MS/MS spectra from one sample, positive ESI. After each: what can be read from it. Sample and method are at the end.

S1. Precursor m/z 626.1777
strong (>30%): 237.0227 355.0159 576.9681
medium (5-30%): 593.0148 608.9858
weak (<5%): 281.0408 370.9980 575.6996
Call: Reads as siloxane background ion. This scan alone may not settle the call. RT = 1058 s

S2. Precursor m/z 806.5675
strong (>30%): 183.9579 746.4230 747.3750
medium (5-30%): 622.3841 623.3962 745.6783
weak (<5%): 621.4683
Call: Ion formula probably C46H81NO8P+. This scan alone may not settle the call. Much of the strong signal is not assigned to this ion. RT = 1060 s

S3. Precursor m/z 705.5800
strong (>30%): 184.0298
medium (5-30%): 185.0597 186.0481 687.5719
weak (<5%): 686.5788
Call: Ion formula probably C40H82O7P+. This scan alone may not settle the call. RT = 1092 s

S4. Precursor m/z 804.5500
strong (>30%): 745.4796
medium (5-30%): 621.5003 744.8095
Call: Ion formula probably C44H80NNaO8P+. RT = 1053 s.
Peaks: m/z 745.4796 C41H71NaO8P+ loss of C3H9N

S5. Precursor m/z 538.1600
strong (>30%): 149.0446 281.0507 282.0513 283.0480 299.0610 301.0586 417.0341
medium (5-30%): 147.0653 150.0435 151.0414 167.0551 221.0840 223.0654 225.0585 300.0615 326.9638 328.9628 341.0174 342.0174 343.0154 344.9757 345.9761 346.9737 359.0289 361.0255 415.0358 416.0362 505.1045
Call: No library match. Formula: undetermined. Low-mass fragments fit 149.0446 C5H9O5+, 147.0653 C6H11O4+. RT = 1105 s

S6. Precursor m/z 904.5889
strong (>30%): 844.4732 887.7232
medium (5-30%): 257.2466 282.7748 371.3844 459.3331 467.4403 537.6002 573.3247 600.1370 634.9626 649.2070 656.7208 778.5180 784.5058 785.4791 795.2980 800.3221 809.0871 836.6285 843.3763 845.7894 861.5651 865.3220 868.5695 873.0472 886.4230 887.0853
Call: Ion formula probably C47H87NO13P+. Much of the strong signal is not assigned to this ion. RT = 1027 s

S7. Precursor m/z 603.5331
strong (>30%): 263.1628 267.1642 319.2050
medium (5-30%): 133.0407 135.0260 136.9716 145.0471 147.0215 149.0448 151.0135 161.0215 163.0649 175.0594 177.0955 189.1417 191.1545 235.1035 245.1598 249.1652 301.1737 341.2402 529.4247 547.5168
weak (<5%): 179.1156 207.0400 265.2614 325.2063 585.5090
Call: Ion formula C39H71O4+; adduct and structure open. This scan alone may not settle the call. RT = 1032 s

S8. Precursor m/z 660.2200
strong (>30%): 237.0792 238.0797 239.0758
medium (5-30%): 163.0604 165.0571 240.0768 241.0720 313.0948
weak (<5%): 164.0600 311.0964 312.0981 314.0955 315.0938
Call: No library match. Candidate ion formulas, none certain: C31H38N3O11S+, score 0.15. RT = 987 s

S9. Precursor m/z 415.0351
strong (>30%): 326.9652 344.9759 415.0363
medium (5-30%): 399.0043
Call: Reads as inorganic or metal-containing ion. RT = 1107 s

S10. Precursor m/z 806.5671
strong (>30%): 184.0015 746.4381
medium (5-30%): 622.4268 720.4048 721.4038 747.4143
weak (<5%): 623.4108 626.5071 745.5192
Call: Ion formula probably C46H81NO8P+. This scan alone may not settle the call. RT = 1083 s

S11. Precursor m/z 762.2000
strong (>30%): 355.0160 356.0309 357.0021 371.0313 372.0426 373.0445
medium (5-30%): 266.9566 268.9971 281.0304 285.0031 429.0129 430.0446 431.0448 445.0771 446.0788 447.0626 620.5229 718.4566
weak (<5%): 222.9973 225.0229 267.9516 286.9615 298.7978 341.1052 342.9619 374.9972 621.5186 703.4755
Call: Reads as siloxane background ion. This scan alone may not settle the call. RT = 1067 s

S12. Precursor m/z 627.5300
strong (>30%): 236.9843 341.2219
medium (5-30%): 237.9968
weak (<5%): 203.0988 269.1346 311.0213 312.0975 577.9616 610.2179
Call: Ion formula probably C41H71O4+. This scan alone may not settle the call. Much of the strong signal is not assigned to this ion. RT = 1035 s

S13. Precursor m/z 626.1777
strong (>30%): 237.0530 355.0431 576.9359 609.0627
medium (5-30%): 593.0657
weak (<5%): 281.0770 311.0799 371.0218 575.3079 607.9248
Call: Reads as siloxane background ion. This scan alone may not settle the call. RT = 1048 s

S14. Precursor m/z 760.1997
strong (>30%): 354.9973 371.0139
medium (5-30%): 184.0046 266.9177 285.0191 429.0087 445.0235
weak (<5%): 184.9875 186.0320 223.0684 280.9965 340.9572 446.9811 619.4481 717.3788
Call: Reads as siloxane background ion. This scan alone may not settle the call. RT = 1066 s

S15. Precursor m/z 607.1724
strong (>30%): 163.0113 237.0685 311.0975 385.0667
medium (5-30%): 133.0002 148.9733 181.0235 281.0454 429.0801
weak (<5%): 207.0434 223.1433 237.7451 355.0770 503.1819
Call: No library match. Candidate ion formulas, none certain: C31H31N2O9S+, score 0.10. RT = 987 s

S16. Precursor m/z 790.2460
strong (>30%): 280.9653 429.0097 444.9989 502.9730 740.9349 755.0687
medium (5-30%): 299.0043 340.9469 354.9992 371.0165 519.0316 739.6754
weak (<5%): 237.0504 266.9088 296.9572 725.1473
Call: Reads as siloxane background ion. This scan alone may not settle the call. RT = 1020 s

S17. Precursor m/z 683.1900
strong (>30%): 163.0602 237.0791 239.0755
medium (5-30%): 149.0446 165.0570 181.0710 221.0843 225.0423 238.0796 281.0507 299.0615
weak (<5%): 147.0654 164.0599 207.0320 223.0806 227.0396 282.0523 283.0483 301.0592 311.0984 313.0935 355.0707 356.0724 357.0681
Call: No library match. Formula: undetermined. Low-mass fragments fit 163.0602 C6H11O5+, 149.0446 C5H9O5+. Commonly read as 163.0602 (hexose oxonium), though other structures fit. RT = 1107 s

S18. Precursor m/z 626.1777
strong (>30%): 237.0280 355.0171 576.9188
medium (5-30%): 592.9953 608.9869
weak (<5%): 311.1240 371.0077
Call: Reads as siloxane background ion. This scan alone may not settle the call. RT = 1068 s

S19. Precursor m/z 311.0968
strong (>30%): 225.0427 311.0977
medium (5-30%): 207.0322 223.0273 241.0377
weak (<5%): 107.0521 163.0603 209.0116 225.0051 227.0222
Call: Reads as siloxane background ion. RT = 990 s

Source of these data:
Source: Homo sapiens
MS platform: LTQ Velos ETD
Method: LC-MS/MS lipidomics, positive mode
Clinical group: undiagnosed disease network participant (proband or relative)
Material: blood plasma
Dataset: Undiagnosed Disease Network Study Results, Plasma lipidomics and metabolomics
